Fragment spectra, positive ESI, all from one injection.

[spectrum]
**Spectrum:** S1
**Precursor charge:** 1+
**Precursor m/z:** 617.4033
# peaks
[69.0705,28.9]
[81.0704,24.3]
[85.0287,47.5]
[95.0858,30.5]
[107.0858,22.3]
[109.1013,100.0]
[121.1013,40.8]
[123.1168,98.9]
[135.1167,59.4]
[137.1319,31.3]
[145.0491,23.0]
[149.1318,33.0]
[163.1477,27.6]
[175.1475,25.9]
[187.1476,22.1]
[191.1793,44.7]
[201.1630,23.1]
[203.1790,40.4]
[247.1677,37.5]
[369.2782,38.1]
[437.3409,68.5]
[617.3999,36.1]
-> Likely formula C36H56O8 ([M+H]+, ion C36H57O8+). tR 7.0 min.
Peak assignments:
- 617.3999: C36H57O8+ (precursor)
- 437.3409: C30H45O2+
- 369.2782: C25H37O2+
- 203.1790: C15H23+
- 201.1630: C15H21+
- 191.1793: C14H23+
- 187.1476: C14H19+
- 175.1475: C13H19+
- 163.1477: C12H19+
- 149.1318: C11H17+
- 145.0491: C6H9O4+
- 137.1319: C10H17+
- 135.1167: C10H15+
- 123.1168: C9H15+
- 121.1013: C9H13+
- 109.1013: C8H13+
- 107.0858: C8H11+
- 95.0858: C7H11+
- 85.0287: C4H5O2+
- 81.0704: C6H9+
- 69.0705: C5H9+
Candidates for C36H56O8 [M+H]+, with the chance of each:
- 10% CC(C)=CC1C=C(C2CCC3(C)C2CCC2C4(C)CCC(OC5OC(CO)C(O)C(O)C5O)C(C)(C)C4CCC23C)C(=O)O1
- 90% none of these

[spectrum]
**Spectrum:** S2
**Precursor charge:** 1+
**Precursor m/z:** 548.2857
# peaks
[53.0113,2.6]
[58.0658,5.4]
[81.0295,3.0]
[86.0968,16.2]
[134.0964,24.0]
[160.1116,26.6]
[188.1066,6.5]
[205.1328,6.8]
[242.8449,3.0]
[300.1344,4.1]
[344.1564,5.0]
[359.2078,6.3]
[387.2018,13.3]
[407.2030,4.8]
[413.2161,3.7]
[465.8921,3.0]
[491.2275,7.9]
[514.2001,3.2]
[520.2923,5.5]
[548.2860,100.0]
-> Best ion formula, uncertain: C30H38N5O5+. tR 7.0 min.
Peak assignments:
- 548.2860: C30H38N5O5+ (precursor)
- 520.2923: C29H38N5O4+ (loss of CO)
- 491.2275: C27H31N4O5+ (loss of C3H7N)
- 413.2161: C22H29N4O4+
- 387.2018: C20H27N4O4+
- 359.2078: C19H27N4O3+
- 344.1564: C27H20+•
- 300.1344: C16H18N3O3+
- 205.1328: C12H17N2O+
- 188.1066: C12H14NO+
- 160.1116: C11H14N+
- 134.0964: C9H12N+
- 86.0968: C5H12N+
- 58.0658: C3H8N+

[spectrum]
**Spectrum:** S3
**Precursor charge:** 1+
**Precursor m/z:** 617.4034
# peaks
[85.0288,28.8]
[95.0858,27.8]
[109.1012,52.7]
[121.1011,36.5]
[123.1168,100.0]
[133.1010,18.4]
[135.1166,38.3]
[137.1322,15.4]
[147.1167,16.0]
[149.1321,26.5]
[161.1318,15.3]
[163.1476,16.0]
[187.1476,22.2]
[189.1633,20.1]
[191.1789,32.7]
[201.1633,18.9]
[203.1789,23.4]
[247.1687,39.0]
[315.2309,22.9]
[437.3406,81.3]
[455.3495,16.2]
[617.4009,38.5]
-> Likely formula C36H56O8 ([M+H]+, ion C36H57O8+). tR 6.8 min.
Peak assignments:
- 617.4009: C36H57O8+ (precursor)
- 455.3495: C30H47O3+
- 437.3406: C30H45O2+
- 315.2309: C21H31O2+
- 247.1687: C16H23O2+
- 203.1789: C15H23+
- 201.1633: C15H21+
- 191.1789: C14H23+
- 189.1633: C14H21+
- 187.1476: C14H19+
- 163.1476: C12H19+
- 161.1318: C12H17+
- 149.1321: C11H17+
- 147.1167: C11H15+
- 137.1322: C10H17+
- 135.1166: C10H15+
- 133.1010: C10H13+
- 123.1168: C9H15+
- 121.1011: C9H13+
- 109.1012: C8H13+
- 95.0858: C7H11+
- 85.0288: C4H5O2+
Candidates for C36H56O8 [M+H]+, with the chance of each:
- 10% CC(C)=CC1C=C(C2CCC3(C)C2CCC2C4(C)CCC(OC5OC(CO)C(O)C(O)C5O)C(C)(C)C4CCC23C)C(=O)O1
- 90% none of these

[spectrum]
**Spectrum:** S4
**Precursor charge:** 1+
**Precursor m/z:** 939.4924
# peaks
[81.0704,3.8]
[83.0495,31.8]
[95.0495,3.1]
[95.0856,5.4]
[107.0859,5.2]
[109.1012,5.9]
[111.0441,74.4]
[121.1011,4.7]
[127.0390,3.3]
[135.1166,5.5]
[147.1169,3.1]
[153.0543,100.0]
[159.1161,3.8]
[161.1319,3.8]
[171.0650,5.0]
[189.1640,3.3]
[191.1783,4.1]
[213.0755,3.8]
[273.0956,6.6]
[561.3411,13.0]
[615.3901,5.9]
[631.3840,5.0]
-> Likely formula C48H74O18 ([M+H]+, ion C48H75O18+). tR 6.9 min.
Peak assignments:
- 631.3840: C36H55O9+
- 615.3901: C36H55O8+
- 561.3411: C32H49O8+
- 273.0956: C12H17O7+
- 191.1783: C14H23+
- 171.0650: C8H11O4+
- 153.0543: C8H9O3+
- 135.1166: C10H15+
- 121.1011: C9H13+
- 111.0441: C6H7O2+
- 109.1012: C8H13+
- 107.0859: C8H11+
- 95.0856: C7H11+
- 83.0495: C5H7O+

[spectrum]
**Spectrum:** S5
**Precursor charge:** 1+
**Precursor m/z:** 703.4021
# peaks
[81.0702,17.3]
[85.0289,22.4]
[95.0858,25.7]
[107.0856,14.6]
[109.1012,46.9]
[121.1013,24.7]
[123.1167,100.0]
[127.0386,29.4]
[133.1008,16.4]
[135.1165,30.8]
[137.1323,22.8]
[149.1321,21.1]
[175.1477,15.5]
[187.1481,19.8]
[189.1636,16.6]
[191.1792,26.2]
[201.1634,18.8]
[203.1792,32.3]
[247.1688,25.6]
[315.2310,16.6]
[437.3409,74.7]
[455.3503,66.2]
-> Best ion formula, uncertain: C39H59O11+. This scan alone may not settle the call. tR 6.9 min.
Peak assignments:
- 455.3503: C30H47O3+
- 437.3409: C30H45O2+
- 315.2310: C21H31O2+
- 247.1688: C16H23O2+
- 203.1792: C15H23+
- 201.1634: C15H21+
- 191.1792: C14H23+
- 189.1636: C14H21+
- 187.1481: C14H19+
- 175.1477: C13H19+
- 149.1321: C11H17+
- 137.1323: C10H17+
- 135.1165: C10H15+
- 133.1008: C10H13+
- 127.0386: C6H7O3+
- 123.1167: C9H15+
- 121.1013: C9H13+
- 109.1012: C8H13+
- 107.0856: C8H11+
- 95.0858: C7H11+
- 85.0289: C4H5O2+
- 81.0702: C6H9+

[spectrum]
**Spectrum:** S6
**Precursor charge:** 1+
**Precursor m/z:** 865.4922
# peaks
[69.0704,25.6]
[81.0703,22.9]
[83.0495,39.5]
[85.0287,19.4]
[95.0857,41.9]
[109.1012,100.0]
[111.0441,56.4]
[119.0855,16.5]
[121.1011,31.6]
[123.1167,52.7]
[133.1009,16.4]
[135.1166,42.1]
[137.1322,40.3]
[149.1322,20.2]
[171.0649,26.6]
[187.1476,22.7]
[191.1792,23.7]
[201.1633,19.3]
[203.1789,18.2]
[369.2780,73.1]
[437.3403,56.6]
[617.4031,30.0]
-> Low-mass fragments fit 149.1322 C11H17+, 137.1322 C10H17+, 135.1166 C10H15+, 133.1009 C10H13+, 123.1167 C9H15+, 121.1011 C9H13+, 119.0855 C9H11+, 111.0441 C6H7O2+, 109.1012 C8H13+, 95.0857 C7H11+, 85.0287 C4H5O2+, 83.0495 C5H7O+, 81.0703 C6H9+, 69.0704 C5H9+. tR 7.0 min.

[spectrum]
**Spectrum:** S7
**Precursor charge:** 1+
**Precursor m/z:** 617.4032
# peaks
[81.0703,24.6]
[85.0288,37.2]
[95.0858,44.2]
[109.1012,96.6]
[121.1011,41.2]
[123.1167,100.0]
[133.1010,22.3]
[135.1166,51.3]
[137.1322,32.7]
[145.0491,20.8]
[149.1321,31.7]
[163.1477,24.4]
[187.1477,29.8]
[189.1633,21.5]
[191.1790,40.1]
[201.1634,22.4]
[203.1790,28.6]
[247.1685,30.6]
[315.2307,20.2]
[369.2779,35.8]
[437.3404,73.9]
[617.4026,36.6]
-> Likely formula C36H56O8 ([M+H]+, ion C36H57O8+). tR 7.0 min.
Peak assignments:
- 617.4026: C36H57O8+ (precursor)
- 437.3404: C30H45O2+
- 369.2779: C25H37O2+
- 315.2307: C21H31O2+
- 247.1685: C16H23O2+
- 203.1790: C15H23+
- 201.1634: C15H21+
- 191.1790: C14H23+
- 189.1633: C14H21+
- 187.1477: C14H19+
- 163.1477: C12H19+
- 149.1321: C11H17+
- 145.0491: C6H9O4+
- 137.1322: C10H17+
- 135.1166: C10H15+
- 133.1010: C10H13+
- 123.1167: C9H15+
- 121.1011: C9H13+
- 109.1012: C8H13+
- 95.0858: C7H11+
- 85.0288: C4H5O2+
- 81.0703: C6H9+
Candidates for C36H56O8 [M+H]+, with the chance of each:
- 10% CC(C)=CC1C=C(C2CCC3(C)C2CCC2C4(C)CCC(OC5OC(CO)C(O)C(O)C5O)C(C)(C)C4CCC23C)C(=O)O1
- 90% none of these

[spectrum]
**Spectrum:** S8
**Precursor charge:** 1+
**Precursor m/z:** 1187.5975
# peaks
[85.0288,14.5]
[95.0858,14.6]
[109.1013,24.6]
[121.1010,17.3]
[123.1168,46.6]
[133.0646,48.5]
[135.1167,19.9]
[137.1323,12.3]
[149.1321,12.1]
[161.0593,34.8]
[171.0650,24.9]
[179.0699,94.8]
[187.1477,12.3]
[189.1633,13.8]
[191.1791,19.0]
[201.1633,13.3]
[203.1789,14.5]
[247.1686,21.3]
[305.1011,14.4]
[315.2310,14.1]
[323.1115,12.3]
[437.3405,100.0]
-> Best ion formula, uncertain: C57H91N2O24+. This ion alone may not settle the call. tR 6.9 min.
Peak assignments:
- 437.3405: C30H45O2+
- 323.1115: C16H19O7+
- 315.2310: C21H31O2+
- 305.1011: C16H17O6+
- 247.1686: C16H23O2+
- 203.1789: C15H23+
- 201.1633: C15H21+
- 191.1791: C14H23+
- 189.1633: C14H21+
- 187.1477: C14H19+
- 179.0699: C10H11O3+
- 171.0650: C8H11O4+
- 161.0593: C10H9O2+
- 149.1321: C11H17+
- 137.1323: C10H17+
- 135.1167: C10H15+
- 133.0646: C9H9O+
- 123.1168: C9H15+
- 121.1010: C9H13+
- 109.1013: C8H13+
- 95.0858: C7H11+
- 85.0288: C4H5O2+

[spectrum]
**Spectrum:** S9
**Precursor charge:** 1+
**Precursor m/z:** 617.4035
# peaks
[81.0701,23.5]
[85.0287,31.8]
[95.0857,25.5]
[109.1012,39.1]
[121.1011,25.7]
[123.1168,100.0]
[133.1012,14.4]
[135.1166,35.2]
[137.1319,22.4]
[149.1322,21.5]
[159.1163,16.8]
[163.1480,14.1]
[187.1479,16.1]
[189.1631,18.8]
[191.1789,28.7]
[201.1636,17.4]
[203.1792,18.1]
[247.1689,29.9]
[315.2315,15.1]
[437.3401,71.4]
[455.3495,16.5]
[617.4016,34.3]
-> Likely formula C36H56O8 ([M+H]+, ion C36H57O8+). tR 6.9 min.
Peak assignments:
- 617.4016: C36H57O8+ (precursor)
- 455.3495: C30H47O3+
- 437.3401: C30H45O2+
- 315.2315: C21H31O2+
- 247.1689: C16H23O2+
- 203.1792: C15H23+
- 201.1636: C15H21+
- 191.1789: C14H23+
- 189.1631: C14H21+
- 187.1479: C14H19+
- 163.1480: C12H19+
- 159.1163: C12H15+
- 149.1322: C11H17+
- 137.1319: C10H17+
- 135.1166: C10H15+
- 133.1012: C10H13+
- 123.1168: C9H15+
- 121.1011: C9H13+
- 109.1012: C8H13+
- 95.0857: C7H11+
- 85.0287: C4H5O2+
- 81.0701: C6H9+
Candidates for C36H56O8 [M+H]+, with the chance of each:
- 10% CC(C)=CC1C=C(C2CCC3(C)C2CCC2C4(C)CCC(OC5OC(CO)C(O)C(O)C5O)C(C)(C)C4CCC23C)C(=O)O1
- 90% none of these

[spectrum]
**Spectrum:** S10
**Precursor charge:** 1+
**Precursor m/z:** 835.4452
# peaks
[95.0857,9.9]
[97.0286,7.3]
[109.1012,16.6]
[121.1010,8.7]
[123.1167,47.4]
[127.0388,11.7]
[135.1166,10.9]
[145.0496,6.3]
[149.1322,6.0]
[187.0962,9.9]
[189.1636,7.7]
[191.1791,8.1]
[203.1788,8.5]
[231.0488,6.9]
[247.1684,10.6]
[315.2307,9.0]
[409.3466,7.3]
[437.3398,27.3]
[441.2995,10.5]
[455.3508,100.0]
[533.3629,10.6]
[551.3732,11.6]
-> Best ion formula, uncertain: C44H67O15+. tR 6.9 min.
Peak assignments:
- 551.3732: C35H51O5+
- 533.3629: C35H49O4+
- 455.3508: C30H47O3+
- 441.2995: C28H41O4+
- 437.3398: C30H45O2+
- 409.3466: C29H45O+
- 315.2307: C21H31O2+
- 247.1684: C16H23O2+
- 231.0488: C9H11O7+
- 203.1788: C15H23+
- 191.1791: C14H23+
- 189.1636: C14H21+
- 187.0962: C9H15O4+
- 149.1322: C11H17+
- 145.0496: C6H9O4+
- 135.1166: C10H15+
- 127.0388: C6H7O3+
- 123.1167: C9H15+
- 121.1010: C9H13+
- 109.1012: C8H13+
- 97.0286: C5H5O2+
- 95.0857: C7H11+

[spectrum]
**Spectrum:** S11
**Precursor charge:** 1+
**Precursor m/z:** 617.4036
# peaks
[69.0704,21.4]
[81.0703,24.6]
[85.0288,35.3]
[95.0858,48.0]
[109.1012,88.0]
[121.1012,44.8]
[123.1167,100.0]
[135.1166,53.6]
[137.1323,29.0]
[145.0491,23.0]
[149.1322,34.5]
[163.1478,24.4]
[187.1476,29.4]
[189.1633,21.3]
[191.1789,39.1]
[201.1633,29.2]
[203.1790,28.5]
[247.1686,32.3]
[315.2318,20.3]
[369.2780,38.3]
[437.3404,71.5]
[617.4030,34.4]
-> Likely formula C36H56O8 ([M+H]+, ion C36H57O8+). tR 7.1 min.
Peak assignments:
- 617.4030: C36H57O8+ (precursor)
- 437.3404: C30H45O2+
- 369.2780: C25H37O2+
- 315.2318: C21H31O2+
- 247.1686: C16H23O2+
- 203.1790: C15H23+
- 201.1633: C15H21+
- 191.1789: C14H23+
- 189.1633: C14H21+
- 187.1476: C14H19+
- 163.1478: C12H19+
- 149.1322: C11H17+
- 145.0491: C6H9O4+
- 137.1323: C10H17+
- 135.1166: C10H15+
- 123.1167: C9H15+
- 121.1012: C9H13+
- 109.1012: C8H13+
- 95.0858: C7H11+
- 85.0288: C4H5O2+
- 81.0703: C6H9+
- 69.0704: C5H9+
Candidates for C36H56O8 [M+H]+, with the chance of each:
- 10% CC(C)=CC1C=C(C2CCC3(C)C2CCC2C4(C)CCC(OC5OC(CO)C(O)C(O)C5O)C(C)(C)C4CCC23C)C(=O)O1
- 90% none of these

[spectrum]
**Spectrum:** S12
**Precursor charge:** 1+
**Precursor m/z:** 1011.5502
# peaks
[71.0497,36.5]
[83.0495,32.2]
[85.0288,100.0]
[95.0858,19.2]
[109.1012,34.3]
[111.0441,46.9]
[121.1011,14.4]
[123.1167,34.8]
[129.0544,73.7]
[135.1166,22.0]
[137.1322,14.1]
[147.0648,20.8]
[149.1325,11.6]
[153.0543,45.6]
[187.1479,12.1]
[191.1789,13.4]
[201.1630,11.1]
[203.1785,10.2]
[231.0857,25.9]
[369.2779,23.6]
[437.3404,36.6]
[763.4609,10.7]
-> Best ion formula, uncertain: C52H83O19+. tR 6.8 min.
Peak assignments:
- 763.4609: C42H67O12+
- 437.3404: C30H45O2+
- 369.2779: C25H37O2+
- 231.0857: C10H15O6+
- 203.1785: C15H23+
- 201.1630: C15H21+
- 191.1789: C14H23+
- 187.1479: C14H19+
- 153.0543: C8H9O3+
- 149.1325: C11H17+
- 147.0648: C6H11O4+
- 137.1322: C10H17+
- 135.1166: C10H15+
- 129.0544: C6H9O3+
- 123.1167: C9H15+
- 121.1011: C9H13+
- 111.0441: C6H7O2+
- 109.1012: C8H13+
- 95.0858: C7H11+
- 85.0288: C4H5O2+
- 83.0495: C5H7O+
- 71.0497: C4H7O+

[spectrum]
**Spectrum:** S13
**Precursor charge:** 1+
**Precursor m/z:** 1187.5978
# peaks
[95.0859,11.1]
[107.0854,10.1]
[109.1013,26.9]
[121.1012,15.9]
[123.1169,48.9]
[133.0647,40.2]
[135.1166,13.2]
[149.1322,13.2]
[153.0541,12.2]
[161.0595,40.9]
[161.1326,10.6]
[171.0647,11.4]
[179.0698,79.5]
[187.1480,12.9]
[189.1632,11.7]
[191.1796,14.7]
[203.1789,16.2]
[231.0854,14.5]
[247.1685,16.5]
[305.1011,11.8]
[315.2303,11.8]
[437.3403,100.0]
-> Best ion formula, uncertain: C57H91N2O24+. This ion alone may not settle the call. tR 7.0 min.
Peak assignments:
- 437.3403: C30H45O2+
- 315.2303: C21H31O2+
- 305.1011: C16H17O6+
- 247.1685: C16H23O2+
- 231.0854: C10H15O6+
- 203.1789: C15H23+
- 191.1796: C14H23+
- 189.1632: C14H21+
- 187.1480: C14H19+
- 179.0698: C10H11O3+
- 171.0647: C8H11O4+
- 161.1326: C12H17+
- 161.0595: C10H9O2+
- 153.0541: C8H9O3+
- 149.1322: C11H17+
- 135.1166: C10H15+
- 133.0647: C9H9O+
- 123.1169: C9H15+
- 121.1012: C9H13+
- 109.1013: C8H13+
- 107.0854: C8H11+
- 95.0859: C7H11+

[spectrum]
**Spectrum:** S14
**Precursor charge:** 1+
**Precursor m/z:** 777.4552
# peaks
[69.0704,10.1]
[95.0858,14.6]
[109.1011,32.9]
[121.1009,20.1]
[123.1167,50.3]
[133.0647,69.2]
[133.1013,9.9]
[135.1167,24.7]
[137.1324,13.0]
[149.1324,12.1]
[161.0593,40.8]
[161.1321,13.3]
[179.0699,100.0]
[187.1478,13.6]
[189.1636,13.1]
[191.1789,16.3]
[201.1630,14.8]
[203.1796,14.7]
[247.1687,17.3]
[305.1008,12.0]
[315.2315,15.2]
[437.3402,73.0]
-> Low-mass fragments fit 161.1321 C12H17+, 149.1324 C11H17+, 137.1324 C10H17+, 135.1167 C10H15+, 133.1013 C10H13+, 123.1167 C9H15+, 121.1009 C9H13+, 109.1011 C8H13+, 95.0858 C7H11+, 69.0704 C5H9+. tR 7.0 min.

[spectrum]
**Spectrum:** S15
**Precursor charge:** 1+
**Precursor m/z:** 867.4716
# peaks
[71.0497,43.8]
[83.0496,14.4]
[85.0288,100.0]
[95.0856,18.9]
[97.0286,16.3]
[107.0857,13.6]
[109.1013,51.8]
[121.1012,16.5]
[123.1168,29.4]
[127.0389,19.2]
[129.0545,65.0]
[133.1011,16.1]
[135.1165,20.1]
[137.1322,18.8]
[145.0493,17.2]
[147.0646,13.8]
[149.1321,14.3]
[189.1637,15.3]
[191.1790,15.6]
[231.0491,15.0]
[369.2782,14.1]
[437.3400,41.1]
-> Likely formula C45H70O16 ([M+H]+, ion C45H71O16+). tR 7.1 min.
Peak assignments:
- 437.3400: C30H45O2+
- 369.2782: C25H37O2+
- 231.0491: C9H11O7+
- 191.1790: C14H23+
- 189.1637: C14H21+
- 149.1321: C11H17+
- 147.0646: C6H11O4+
- 145.0493: C6H9O4+
- 137.1322: C10H17+
- 135.1165: C10H15+
- 133.1011: C10H13+
- 129.0545: C6H9O3+
- 127.0389: C6H7O3+
- 123.1168: C9H15+
- 121.1012: C9H13+
- 109.1013: C8H13+
- 107.0857: C8H11+
- 97.0286: C5H5O2+
- 95.0856: C7H11+
- 85.0288: C4H5O2+
- 83.0496: C5H7O+
- 71.0497: C4H7O+

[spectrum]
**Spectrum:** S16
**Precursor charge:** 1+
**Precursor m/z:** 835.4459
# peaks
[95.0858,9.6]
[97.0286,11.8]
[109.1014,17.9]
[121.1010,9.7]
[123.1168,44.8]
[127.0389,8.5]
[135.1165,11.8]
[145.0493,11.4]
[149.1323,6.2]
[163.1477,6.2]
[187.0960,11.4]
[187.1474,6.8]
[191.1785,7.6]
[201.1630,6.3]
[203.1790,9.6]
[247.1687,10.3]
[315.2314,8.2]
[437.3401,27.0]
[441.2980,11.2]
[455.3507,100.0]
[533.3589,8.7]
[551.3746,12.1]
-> Best ion formula, uncertain: C44H67O15+. tR 6.9 min.
Peak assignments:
- 551.3746: C35H51O5+
- 455.3507: C30H47O3+
- 441.2980: C28H41O4+
- 437.3401: C30H45O2+
- 315.2314: C21H31O2+
- 247.1687: C16H23O2+
- 203.1790: C15H23+
- 201.1630: C15H21+
- 191.1785: C14H23+
- 187.1474: C14H19+
- 187.0960: C9H15O4+
- 163.1477: C12H19+
- 149.1323: C11H17+
- 145.0493: C6H9O4+
- 135.1165: C10H15+
- 127.0389: C6H7O3+
- 123.1168: C9H15+
- 121.1010: C9H13+
- 109.1014: C8H13+
- 97.0286: C5H5O2+
- 95.0858: C7H11+

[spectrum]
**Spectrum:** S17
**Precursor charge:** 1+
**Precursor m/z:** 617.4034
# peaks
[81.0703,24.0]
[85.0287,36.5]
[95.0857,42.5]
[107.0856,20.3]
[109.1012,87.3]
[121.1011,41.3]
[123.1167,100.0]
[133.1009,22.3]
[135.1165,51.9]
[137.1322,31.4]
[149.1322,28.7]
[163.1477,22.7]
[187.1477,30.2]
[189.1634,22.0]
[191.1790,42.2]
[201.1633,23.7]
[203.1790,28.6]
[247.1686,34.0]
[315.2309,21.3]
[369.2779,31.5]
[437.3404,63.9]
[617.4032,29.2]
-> Likely formula C36H56O8 ([M+H]+, ion C36H57O8+). tR 7.1 min.
Peak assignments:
- 617.4032: C36H57O8+ (precursor)
- 437.3404: C30H45O2+
- 369.2779: C25H37O2+
- 315.2309: C21H31O2+
- 247.1686: C16H23O2+
- 203.1790: C15H23+
- 201.1633: C15H21+
- 191.1790: C14H23+
- 189.1634: C14H21+
- 187.1477: C14H19+
- 163.1477: C12H19+
- 149.1322: C11H17+
- 137.1322: C10H17+
- 135.1165: C10H15+
- 133.1009: C10H13+
- 123.1167: C9H15+
- 121.1011: C9H13+
- 109.1012: C8H13+
- 107.0856: C8H11+
- 95.0857: C7H11+
- 85.0287: C4H5O2+
- 81.0703: C6H9+
Candidates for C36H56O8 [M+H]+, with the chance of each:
- 10% CC(C)=CC1C=C(C2CCC3(C)C2CCC2C4(C)CCC(OC5OC(CO)C(O)C(O)C5O)C(C)(C)C4CCC23C)C(=O)O1
- 90% none of these

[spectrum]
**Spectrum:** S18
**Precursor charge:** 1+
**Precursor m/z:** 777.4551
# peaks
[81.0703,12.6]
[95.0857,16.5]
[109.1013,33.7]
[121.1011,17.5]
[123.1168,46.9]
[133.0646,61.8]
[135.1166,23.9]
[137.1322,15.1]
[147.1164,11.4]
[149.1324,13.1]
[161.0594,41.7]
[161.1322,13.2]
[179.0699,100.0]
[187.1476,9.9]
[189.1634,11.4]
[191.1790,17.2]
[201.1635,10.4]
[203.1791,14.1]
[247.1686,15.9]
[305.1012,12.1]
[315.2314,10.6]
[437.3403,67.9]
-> Low-mass fragments fit 161.1322 C12H17+, 149.1324 C11H17+, 147.1164 C11H15+, 137.1322 C10H17+, 135.1166 C10H15+, 123.1168 C9H15+, 121.1011 C9H13+, 109.1013 C8H13+, 95.0857 C7H11+, 81.0703 C6H9+. tR 6.9 min.

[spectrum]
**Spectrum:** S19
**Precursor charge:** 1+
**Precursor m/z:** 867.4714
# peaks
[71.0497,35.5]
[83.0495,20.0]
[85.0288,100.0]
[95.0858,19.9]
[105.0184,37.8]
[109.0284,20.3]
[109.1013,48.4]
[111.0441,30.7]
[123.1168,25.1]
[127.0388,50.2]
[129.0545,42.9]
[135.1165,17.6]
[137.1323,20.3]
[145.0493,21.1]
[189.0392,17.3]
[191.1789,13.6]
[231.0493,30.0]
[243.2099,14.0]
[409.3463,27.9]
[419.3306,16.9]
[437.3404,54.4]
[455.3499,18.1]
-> Best ion formula, uncertain: C45H71O16+. tR 7.0 min.
Peak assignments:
- 455.3499: C30H47O3+
- 437.3404: C30H45O2+
- 419.3306: C30H43O+
- 409.3463: C29H45O+
- 243.2099: C18H27+
- 231.0493: C9H11O7+
- 191.1789: C14H23+
- 189.0392: C7H9O6+
- 145.0493: C6H9O4+
- 137.1323: C10H17+
- 135.1165: C10H15+
- 129.0545: C6H9O3+
- 127.0388: C6H7O3+
- 123.1168: C9H15+
- 111.0441: C6H7O2+
- 109.1013: C8H13+
- 109.0284: C6H5O2+
- 105.0184: C3H5O4+
- 95.0858: C7H11+
- 85.0288: C4H5O2+
- 83.0495: C5H7O+
- 71.0497: C4H7O+

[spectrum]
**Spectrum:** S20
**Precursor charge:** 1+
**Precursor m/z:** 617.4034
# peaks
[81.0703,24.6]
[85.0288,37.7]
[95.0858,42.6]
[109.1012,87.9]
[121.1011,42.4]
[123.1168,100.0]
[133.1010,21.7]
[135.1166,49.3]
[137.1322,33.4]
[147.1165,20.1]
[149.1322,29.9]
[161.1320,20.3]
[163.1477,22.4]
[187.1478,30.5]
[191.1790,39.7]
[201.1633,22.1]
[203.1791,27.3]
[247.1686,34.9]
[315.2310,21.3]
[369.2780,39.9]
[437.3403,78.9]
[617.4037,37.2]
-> Likely formula C36H56O8 ([M+H]+, ion C36H57O8+). tR 7.0 min.
Peak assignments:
- 617.4037: C36H57O8+ (precursor)
- 437.3403: C30H45O2+
- 369.2780: C25H37O2+
- 315.2310: C21H31O2+
- 247.1686: C16H23O2+
- 203.1791: C15H23+
- 201.1633: C15H21+
- 191.1790: C14H23+
- 187.1478: C14H19+
- 163.1477: C12H19+
- 161.1320: C12H17+
- 149.1322: C11H17+
- 147.1165: C11H15+
- 137.1322: C10H17+
- 135.1166: C10H15+
- 133.1010: C10H13+
- 123.1168: C9H15+
- 121.1011: C9H13+
- 109.1012: C8H13+
- 95.0858: C7H11+
- 85.0288: C4H5O2+
- 81.0703: C6H9+
Candidates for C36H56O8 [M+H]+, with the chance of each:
- 10% CC(C)=CC1C=C(C2CCC3(C)C2CCC2C4(C)CCC(OC5OC(CO)C(O)C(O)C5O)C(C)(C)C4CCC23C)C(=O)O1
- 90% none of these

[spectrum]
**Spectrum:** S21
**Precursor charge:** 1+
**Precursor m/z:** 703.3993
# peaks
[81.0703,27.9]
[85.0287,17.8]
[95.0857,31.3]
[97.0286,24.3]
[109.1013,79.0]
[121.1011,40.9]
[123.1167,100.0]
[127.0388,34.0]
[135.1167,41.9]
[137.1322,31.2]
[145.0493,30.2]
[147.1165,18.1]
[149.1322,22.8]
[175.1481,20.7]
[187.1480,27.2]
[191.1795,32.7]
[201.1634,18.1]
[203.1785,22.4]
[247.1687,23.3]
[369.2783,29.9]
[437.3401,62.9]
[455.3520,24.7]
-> Ranked ion formulas (unconfirmed): C46H55O6+ (score 0.35, explains 100%). Low-mass fragments fit 149.1322 C11H17+, 147.1165 C11H15+, 137.1322 C10H17+, 135.1167 C10H15+, 123.1167 C9H15+, 121.1011 C9H13+, 109.1013 C8H13+, 97.0286 C5H5O2+, 95.0857 C7H11+, 85.0287 C4H5O2+, 81.0703 C6H9+. tR 6.8 min.

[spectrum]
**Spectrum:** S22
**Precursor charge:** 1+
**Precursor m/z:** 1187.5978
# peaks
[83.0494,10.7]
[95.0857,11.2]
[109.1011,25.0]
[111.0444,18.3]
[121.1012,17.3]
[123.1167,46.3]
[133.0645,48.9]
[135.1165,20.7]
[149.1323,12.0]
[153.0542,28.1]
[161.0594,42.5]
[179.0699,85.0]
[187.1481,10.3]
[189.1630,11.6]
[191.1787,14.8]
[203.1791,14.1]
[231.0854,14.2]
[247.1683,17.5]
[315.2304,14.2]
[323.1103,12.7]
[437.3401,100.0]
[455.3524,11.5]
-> Best ion formula, uncertain: C57H91N2O24+. This ion alone may not settle the call. tR 7.0 min.
Peak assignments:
- 455.3524: C30H47O3+
- 437.3401: C30H45O2+
- 315.2304: C21H31O2+
- 247.1683: C16H23O2+
- 231.0854: C10H15O6+
- 203.1791: C15H23+
- 191.1787: C14H23+
- 189.1630: C14H21+
- 187.1481: C14H19+
- 179.0699: C10H11O3+
- 161.0594: C10H9O2+
- 153.0542: C8H9O3+
- 149.1323: C11H17+
- 135.1165: C10H15+
- 133.0645: C9H9O+
- 123.1167: C9H15+
- 121.1012: C9H13+
- 111.0444: C6H7O2+
- 109.1011: C8H13+
- 95.0857: C7H11+
- 83.0494: C5H7O+

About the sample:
Species: Ceanothus americanus
Instrument: Orbitrap Fusion
Study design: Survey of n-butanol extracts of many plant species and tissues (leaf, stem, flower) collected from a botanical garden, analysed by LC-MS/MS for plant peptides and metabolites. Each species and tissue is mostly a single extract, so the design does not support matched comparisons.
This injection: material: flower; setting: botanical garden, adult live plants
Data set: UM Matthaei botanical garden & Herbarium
